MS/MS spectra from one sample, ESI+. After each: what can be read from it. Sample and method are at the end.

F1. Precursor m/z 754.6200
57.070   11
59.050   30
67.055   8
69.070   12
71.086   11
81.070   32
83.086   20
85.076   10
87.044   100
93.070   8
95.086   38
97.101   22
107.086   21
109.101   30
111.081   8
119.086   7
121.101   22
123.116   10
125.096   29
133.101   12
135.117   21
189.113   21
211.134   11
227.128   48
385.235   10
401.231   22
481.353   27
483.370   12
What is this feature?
Formula candidates: C44H84NO8+ 0.84. The first would be C44H83NO8 as [M+H]+. Under C44H84NO8+: fragments: 483.370 C28H51O6+, 481.353 C28H49O6+, 401.231 C24H33O5+, 385.235 C24H33O4+, 227.128 C12H19O4+, 211.134 C12H19O3+, 189.113 C9H17O4+, 135.117 C10H15+, 123.116 C9H15+, 119.086 C9H11+, 111.081 C7H11O+, 109.101 C8H13+, 107.086 C8H11+, 97.101 C7H13+, 95.086 C7H11+, 93.070 C7H9+, 87.044 C4H7O2+, 83.086 C6H11+, 81.070 C6H9+, 71.086 C5H11+, 69.070 C5H9+, 67.055 C5H7+, 59.050 C3H7O+, 57.070 C4H9+. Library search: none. Elutes at 454 s.

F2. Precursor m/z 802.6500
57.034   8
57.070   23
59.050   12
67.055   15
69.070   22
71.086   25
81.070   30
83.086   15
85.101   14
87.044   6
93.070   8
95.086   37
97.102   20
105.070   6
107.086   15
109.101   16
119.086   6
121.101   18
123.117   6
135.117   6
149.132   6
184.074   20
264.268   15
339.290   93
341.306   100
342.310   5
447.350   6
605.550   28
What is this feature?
Small ions: 149.132 C11H17+, 135.117 C10H15+, 123.117 C9H15+, 119.086 C9H11+, 109.101 C8H13+, 107.086 C8H11+, 105.070 C8H9+, 97.102 C7H13+, 95.086 C7H11+, 93.070 C7H9+, 87.044 C4H7O2+, 85.101 C6H13+, 83.086 C6H11+, 81.070 C6H9+, 71.086 C5H11+, 69.070 C5H9+, 67.055 C5H7+, 59.050 C3H7O+, 57.070 C4H9+, 57.034 C3H5O+. No formula scored well. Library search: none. Elutes at 454 s.

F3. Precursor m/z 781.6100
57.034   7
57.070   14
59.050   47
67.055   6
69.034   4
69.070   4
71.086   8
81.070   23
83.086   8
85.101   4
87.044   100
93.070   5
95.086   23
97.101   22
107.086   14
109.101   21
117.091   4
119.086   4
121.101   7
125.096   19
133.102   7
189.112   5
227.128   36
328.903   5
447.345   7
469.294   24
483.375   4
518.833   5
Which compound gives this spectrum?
Small ions: 109.101 C8H13+, 107.086 C8H11+, 97.101 C7H13+, 95.086 C7H11+, 87.044 C4H7O2+, 83.086 C6H11+, 81.070 C6H9+, 71.086 C5H11+, 67.055 C5H7+, 59.050 C3H7O+, 57.070 C4H9+, 57.034 C3H5O+. No formula scored well. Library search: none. Elutes at 456 s.

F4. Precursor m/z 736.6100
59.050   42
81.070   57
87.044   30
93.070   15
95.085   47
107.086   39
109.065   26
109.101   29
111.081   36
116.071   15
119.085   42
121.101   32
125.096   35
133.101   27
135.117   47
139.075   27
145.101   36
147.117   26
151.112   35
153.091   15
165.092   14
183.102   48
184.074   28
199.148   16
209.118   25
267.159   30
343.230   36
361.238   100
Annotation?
Formula candidates: C44H82NO7+ 0.63. The first would be C44H81NO7 as [M+H]+. Under C44H82NO7+: fragments: 361.238 C22H33O4+, 267.159 C15H23O4+, 209.118 C12H17O3+, 199.148 C15H19+, 183.102 C10H15O3+, 165.092 C10H13O2+, 153.091 C9H13O2+, 151.112 C10H15O+, 147.117 C11H15+, 145.101 C11H13+, 139.075 C8H11O2+, 135.117 C10H15+, 119.085 C9H11+, 116.071 C5H10NO2+, 111.081 C7H11O+, 109.101 C8H13+, 109.065 C7H9O+, 107.086 C8H11+, 95.085 C7H11+, 93.070 C7H9+, 87.044 C4H7O2+, 81.070 C6H9+, 59.050 C3H7O+. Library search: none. Elutes at 456 s.

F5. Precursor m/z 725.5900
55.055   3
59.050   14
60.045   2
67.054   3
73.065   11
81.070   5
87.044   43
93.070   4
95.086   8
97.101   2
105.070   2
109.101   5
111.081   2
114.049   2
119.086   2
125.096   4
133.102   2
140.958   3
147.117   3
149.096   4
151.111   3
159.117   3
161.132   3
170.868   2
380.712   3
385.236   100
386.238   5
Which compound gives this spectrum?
Best ion formula, uncertain: C41H82NaO8+. This ion alone may not settle the call. Confidence 0.67. Elutes at 457 s.
Assigned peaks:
109.101 = C8H13+
95.086 = C7H11+
93.070 = C7H9+
87.044 = C4H7O2+
81.070 = C6H9+
73.065 = C4H9O+
59.050 = C3H7O+

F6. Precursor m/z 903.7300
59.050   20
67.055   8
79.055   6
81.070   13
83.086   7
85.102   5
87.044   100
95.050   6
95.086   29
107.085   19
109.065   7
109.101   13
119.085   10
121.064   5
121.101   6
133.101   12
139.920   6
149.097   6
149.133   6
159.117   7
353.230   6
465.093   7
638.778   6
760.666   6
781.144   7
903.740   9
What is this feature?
Best ion formula, uncertain: C57H98NaO6+. Elutes at 457 s.

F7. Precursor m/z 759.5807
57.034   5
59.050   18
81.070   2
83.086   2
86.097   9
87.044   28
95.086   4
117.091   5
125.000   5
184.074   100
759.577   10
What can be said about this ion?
Small ions: 87.044 C4H7O2+, 86.097 C5H12N+, 59.050 C3H7O+. No formula scored well. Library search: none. Elutes at 458 s.

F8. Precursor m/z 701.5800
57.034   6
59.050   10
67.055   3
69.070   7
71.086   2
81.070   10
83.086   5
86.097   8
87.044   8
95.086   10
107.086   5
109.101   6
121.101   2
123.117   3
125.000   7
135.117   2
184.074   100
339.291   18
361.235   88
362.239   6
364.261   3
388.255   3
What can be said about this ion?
Small ions: 109.101 C8H13+, 107.086 C8H11+, 95.086 C7H11+, 87.044 C4H7O2+, 86.097 C5H12N+, 83.086 C6H11+, 81.070 C6H9+, 69.070 C5H9+, 59.050 C3H7O+, 57.034 C3H5O+. No formula scored well. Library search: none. Elutes at 460 s.

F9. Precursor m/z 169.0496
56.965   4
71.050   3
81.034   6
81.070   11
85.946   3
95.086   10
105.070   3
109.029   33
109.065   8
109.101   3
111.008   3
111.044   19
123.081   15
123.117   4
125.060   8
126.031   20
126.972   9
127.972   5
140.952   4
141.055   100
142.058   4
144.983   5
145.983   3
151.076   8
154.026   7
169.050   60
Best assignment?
Likely formula C8H8O4 ([M+H]+, ion C8H9O4+). Confidence 0.81. Elutes at 511 s.
Chance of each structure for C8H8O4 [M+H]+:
2,6-Dimethoxyquinone, COC1=CC(=O)C=C(OC)C1=O, p=0.30
2,5-Dimethoxy-1,4-benzoquinone, COC1=CC(=O)C(OC)=CC1=O, p=0.17
4,5-dimethoxycyclohexa-3,5-diene-1,2-dione, COC1=CC(=O)C(=O)C=C1OC, p=0.09
3,5-dimethoxycyclohexa-3,5-diene-1,2-dione, COC1=CC(=O)C(=O)C(OC)=C1, p=0.05
other, p=0.39
Assigned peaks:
169.050 = precursor
141.055 = C7H9O3+ loss of CO
126.031 = C6H6O3+•
125.060 = C7H9O2+ loss of CO2
111.044 = C6H7O2+ loss of C2H2O2
109.029 = C6H5O2+ loss of C2H4O2
81.070 = C6H9+ loss of C2O4
81.034 = C5H5O+ loss of C3H4O3

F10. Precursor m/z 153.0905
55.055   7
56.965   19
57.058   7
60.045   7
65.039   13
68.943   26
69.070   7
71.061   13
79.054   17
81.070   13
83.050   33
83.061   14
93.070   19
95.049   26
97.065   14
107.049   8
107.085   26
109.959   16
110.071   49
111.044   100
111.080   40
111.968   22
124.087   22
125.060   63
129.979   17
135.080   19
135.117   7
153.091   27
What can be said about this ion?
Best ion formula, uncertain: C9H13O2+. Confidence 0.78. Elutes at 540 s.
Assigned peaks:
153.091 = precursor
135.080 = C9H11O+ loss of H2O
125.060 = C7H9O2+ loss of C2H4
111.080 = C7H11O+ loss of C2H2O
111.044 = C6H7O2+ loss of C3H6
107.085 = C8H11+ loss of CH2O2
107.049 = C7H7O+ loss of C2H6O
97.065 = C6H9O+ loss of C3H4O
95.049 = C6H7O+ loss of C3H6O
93.070 = C7H9+ loss of C2H4O2
83.050 = C5H7O+ loss of C4H6O
81.070 = C6H9+ loss of C3H4O2
79.054 = C6H7+ loss of C3H6O2
69.070 = C5H9+ loss of C4H4O2
65.039 = C5H5+ loss of C4H8O2
55.055 = C4H7+ loss of C5H6O2

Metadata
Sample origin: Homo sapiens
MS platform: Q Exactive
Study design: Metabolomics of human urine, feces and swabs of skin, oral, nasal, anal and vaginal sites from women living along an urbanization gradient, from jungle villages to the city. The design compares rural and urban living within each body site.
Sample: method: C18 positive ESI, Q Exactive; clinical group: healthy; extract: ethanol-water (9:1); material: arm skin
Title: Amerindians UrbanizationGradient
Tags: feces, urine, skin, urban
Repository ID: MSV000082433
